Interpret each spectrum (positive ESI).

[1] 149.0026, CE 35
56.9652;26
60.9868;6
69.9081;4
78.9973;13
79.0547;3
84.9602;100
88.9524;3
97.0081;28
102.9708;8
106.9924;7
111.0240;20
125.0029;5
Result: Probably not a sample metabolite as such: calcium adduct ion, CaC5H5N2O+. (p = 0.70) The spectrum may be mixed. Elutes at 153 s.

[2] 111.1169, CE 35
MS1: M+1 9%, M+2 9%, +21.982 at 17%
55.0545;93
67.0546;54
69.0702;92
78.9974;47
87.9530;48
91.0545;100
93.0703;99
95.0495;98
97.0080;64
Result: The ion is C8H15+. Elutes at 154 s.

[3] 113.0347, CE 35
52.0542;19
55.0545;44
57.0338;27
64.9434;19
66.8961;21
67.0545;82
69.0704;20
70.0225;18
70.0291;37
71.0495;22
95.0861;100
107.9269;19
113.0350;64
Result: The ion is C4H5N2O2+. A better scan would help confirm this. Much of the strong signal is not assigned to this ion. The spectrum may be mixed. Elutes at 158 s.

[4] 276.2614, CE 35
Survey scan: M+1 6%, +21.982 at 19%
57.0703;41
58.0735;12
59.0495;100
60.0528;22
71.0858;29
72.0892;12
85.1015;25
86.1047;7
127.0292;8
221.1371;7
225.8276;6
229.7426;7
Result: Likely formula C16H34O3 ([M+H]+, ion C16H35O3+). The selected precursor is its M+1 isotope peak. (p = 0.92). Elutes at 153 s.

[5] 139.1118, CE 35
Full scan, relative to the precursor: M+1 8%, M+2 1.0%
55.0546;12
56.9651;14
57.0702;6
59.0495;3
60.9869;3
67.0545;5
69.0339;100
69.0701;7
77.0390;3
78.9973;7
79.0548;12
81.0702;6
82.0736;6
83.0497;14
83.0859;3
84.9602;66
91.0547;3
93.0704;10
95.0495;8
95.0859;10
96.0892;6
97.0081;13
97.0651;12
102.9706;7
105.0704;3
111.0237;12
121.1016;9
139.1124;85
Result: Likely formula C9H14O ([M+H]+, ion C9H15O+). Class: Organooxygen compounds. (p = 0.84). Elutes at 156 s.
Assigned peaks: 139.1124 C9H15O+ (precursor); 121.1016 C9H13+ (H2O lost); 97.0651 C6H9O+ (C3H6 lost); 95.0859 C7H11+ (C2H4O lost); 95.0495 C6H7O+ (C3H8 lost); 93.0704 C7H9+ (C2H6O lost); 83.0497 C5H7O+ (C4H8 lost); 81.0702 C6H9+ (C3H6O lost); 79.0548 C6H7+ (C3H8O lost); 69.0701 C5H9+ (C4H6O lost); 69.0339 C4H5O+ (C5H10 lost); 67.0545 C5H7+ (C4H8O lost); 57.0702 C4H9+ (C5H6O lost); 55.0546 C4H7+ (C5H8O lost)
Chance of each structure for C9H14O [M+H]+: 0.49 Isophorone, CC1=CC(=O)CC(C)(C)C1; 0.09 3,4,5-trimethylcyclohex-2-en-1-one, CC1=CC(=O)CC(C)C1C; 0.05 3,5-dimethylcyclohept-2-en-1-one, CC1=CC(=O)CCC(C)C1; 0.05 5-ethyl-3-methylcyclohex-2-en-1-one, CCC1CC(=O)C=C(C)C1; 0.32 something else

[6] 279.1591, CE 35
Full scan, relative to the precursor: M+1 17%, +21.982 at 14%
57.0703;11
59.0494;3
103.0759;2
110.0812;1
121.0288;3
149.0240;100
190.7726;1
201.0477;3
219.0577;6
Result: [M+H]+ of C16H22O4; probably Dibutyl phthalate, CCCCOC(=O)c1ccccc1C(=O)OCCCC or a near isomer. Class: Benzene and substituted derivatives. (p = 0.82). Elutes at 156 s.
Assigned peaks: 149.0240 C8H5O3+; 57.0703 C4H9+
Chance of each structure for C16H22O4 [M+H]+: 0.82 Dibutyl phthalate, CCCCOC(=O)c1ccccc1C(=O)OCCCC; 0.06 Diisobutyl phthalate, CC(C)COC(=O)c1ccccc1C(=O)OCC(C)C; 0.12 something else

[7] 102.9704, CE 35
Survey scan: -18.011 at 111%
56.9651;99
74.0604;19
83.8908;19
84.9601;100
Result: Reads as inorganic or metal-containing ion. A better scan would help confirm this. (p = 0.78). Elutes at 156 s.

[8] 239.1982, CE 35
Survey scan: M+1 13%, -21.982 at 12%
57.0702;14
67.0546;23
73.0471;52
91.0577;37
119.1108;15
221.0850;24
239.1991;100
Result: Reads as siloxane background ion. (p = 0.95). Elutes at 154 s.

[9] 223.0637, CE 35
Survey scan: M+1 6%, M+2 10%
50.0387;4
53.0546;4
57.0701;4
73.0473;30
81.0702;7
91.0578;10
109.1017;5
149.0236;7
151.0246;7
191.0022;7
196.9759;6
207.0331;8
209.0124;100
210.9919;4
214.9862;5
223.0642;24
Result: Reads as metal adduct ion. (p = 0.55). Elutes at 156 s.

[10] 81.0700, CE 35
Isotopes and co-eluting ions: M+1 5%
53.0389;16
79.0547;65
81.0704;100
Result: The ion is C6H9+. Elutes at 157 s.

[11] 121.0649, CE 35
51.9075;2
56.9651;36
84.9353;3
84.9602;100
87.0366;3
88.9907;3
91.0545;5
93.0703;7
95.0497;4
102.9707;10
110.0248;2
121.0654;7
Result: Best ion formula, uncertain: C8H9O+. The call may need more than this one scan. Much of the strong signal is not assigned to this ion. The spectrum may be mixed. Elutes at 158 s.

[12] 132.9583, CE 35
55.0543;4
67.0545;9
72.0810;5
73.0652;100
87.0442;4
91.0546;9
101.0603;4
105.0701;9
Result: No confident formula. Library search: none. The spectrum may be mixed. Elutes at 154 s.

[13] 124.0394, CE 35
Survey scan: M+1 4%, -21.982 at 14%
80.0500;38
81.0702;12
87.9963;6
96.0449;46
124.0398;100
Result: [M+H]+ of C6H5NO2, probably nicotinic acid, O=C(O)c1cccnc1. (p = 0.74). Elutes at 153 s.
Assigned peaks: 124.0398 C6H6NO2+ (precursor); 96.0449 C5H6NO+ (CO lost); 80.0500 C5H6N+ (CO2 lost)
Chance of each structure for C6H5NO2 [M+H]+: 0.74 nicotinic acid, O=C(O)c1cccnc1; 0.07 Isonicotinic acid, O=C(O)c1ccncc1; 0.03 1,4-dihydrofuro[3,4-b]pyrrol-6-one, O=C1OCc2cc[nH]c21; 0.16 something else

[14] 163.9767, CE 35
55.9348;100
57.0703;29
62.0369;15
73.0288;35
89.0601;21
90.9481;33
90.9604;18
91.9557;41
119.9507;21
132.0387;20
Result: Reads as inorganic or metal-containing ion. (p = 0.80). Elutes at 155 s.

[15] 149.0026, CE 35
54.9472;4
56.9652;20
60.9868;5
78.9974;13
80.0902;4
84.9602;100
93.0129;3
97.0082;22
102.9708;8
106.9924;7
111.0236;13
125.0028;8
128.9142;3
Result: Probably not a sample metabolite as such: calcium adduct ion, CaC5H5N2O+. (p = 0.70) The spectrum may be mixed. Elutes at 158 s.

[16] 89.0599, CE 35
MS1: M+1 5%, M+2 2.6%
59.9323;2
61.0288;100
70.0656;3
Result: Likely formula C4H8O2 ([M+H]+, ion C4H9O2+). (p = 0.77). Elutes at 154 s.
Assigned peaks: 61.0288 C2H5O2+ (C2H4 lost)
Chance of each structure for C4H8O2 [M+H]+: 0.34 Ethyl acetate, CCOC(C)=O; 0.09 Isopropyl formate, CC(C)OC=O; 0.57 something else

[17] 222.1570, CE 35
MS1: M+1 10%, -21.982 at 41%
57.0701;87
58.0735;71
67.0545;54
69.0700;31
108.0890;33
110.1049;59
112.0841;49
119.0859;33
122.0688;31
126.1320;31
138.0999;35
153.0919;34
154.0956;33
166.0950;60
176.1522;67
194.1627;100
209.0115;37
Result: The ion is C14H21O2+. The selected precursor is its M+1 isotope peak. Elutes at 154 s.

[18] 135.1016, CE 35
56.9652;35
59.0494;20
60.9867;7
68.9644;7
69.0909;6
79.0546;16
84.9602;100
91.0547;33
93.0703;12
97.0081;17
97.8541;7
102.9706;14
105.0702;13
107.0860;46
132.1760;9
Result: Best ion formula, uncertain: C6H15O3+. Much of the strong signal is not assigned to this ion. The spectrum may be mixed. Elutes at 153 s.

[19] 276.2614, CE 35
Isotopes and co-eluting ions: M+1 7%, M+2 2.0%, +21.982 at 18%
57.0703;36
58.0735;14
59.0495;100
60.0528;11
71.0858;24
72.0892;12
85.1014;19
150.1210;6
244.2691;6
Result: Likely formula C16H34O3 ([M+H]+, ion C16H35O3+). The selected precursor is its M+1 isotope peak. (p = 0.92). Elutes at 158 s.

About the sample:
Species: Vibrio cholerae
Instrument: Thermo Fusion Orbitrap
Method: rp pos
Strain: N16961 background
Material: bacterial cells
Project: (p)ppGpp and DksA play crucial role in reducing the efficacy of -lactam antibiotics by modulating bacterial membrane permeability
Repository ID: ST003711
